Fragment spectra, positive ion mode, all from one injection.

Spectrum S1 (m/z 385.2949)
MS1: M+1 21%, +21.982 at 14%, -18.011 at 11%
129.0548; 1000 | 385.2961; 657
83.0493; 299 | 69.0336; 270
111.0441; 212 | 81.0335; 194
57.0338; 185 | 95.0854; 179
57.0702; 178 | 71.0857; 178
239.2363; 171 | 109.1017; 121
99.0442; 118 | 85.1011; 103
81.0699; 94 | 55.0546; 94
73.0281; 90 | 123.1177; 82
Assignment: [M+H-H2O]+ of C22H42O6; a weak lead is Span 40, CCCCCCCCCCCCCCCC(=O)OCC(O)C1OCC(O)C1O or something close to it. (p = 0.63). Retention 967 s. Collision energy 32.
Chance of each structure: Span 40, CCCCCCCCCCCCCCCC(=O)OCC(O)C1OCC(O)C1O as [M+H-H2O]+, p=63%; CCCCCCCCCCCCCCCC(=O)OC1COC2C(O)COC12 as [M+H]+, p=18%; none of these, p=19%
Peak assignments: 55.0546 = C4H7+; 57.0338 = C3H5O+; 57.0702 = C4H9+; 69.0336 = C4H5O+; 71.0857 = C5H11+; 73.0281 = C3H5O2+; 81.0335 = C5H5O+; 81.0699 = C6H9+; 83.0493 = C5H7O+; 85.1011 = C6H13+; 95.0854 = C7H11+; 99.0442 = C5H7O2+; 109.1017 = C8H13+; 111.0441 = C6H7O2+; 123.1177 = C9H15+; 129.0548 = C6H9O3+; 239.2363 = C16H31O+; 385.2961 = C22H41O5+ (precursor)

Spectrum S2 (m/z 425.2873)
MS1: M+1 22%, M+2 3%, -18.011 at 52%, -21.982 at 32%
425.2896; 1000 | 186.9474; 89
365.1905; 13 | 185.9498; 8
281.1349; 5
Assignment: Ion formula C22H42NaO6+; adduct and structure open. This ion alone may not settle the call. Retention 965 s. Collision energy 32.

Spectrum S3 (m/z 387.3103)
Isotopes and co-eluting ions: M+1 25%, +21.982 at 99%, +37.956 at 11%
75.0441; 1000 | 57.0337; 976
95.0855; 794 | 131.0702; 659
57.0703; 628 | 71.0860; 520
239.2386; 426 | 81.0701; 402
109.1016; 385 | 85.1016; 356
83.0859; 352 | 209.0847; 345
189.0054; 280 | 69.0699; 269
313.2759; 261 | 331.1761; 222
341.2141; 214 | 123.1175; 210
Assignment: Ranked ion formulas (unconfirmed): C22H43O5+ 0.83. The first would be C22H42O5 as [M+H]+. Under C22H43O5+: fragment formulas: 131.0702 C6H11O3+, 123.1175 C9H15+, 109.1016 C8H13+, 95.0855 C7H11+, 85.1016 C6H13+, 83.0859 C6H11+, 81.0701 C6H9+, 75.0441 C3H7O2+, 71.0860 C5H11+, 69.0699 C5H9+, 57.0703 C4H9+, 57.0337 C3H5O+. Retention 965 s. Collision energy 32.

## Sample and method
Organism: Homo sapiens
MS platform: Thermo Q Exactive HF-X Orbitrap
Preparation in this study: Seminal plasma (50 µL) extracted with methanol containing tryptophan-d5, dried, reconstituted in water-methanol; reversed-phase UPLC HSS T3 C18, Q Exactive HF-X Orbitrap.
Sample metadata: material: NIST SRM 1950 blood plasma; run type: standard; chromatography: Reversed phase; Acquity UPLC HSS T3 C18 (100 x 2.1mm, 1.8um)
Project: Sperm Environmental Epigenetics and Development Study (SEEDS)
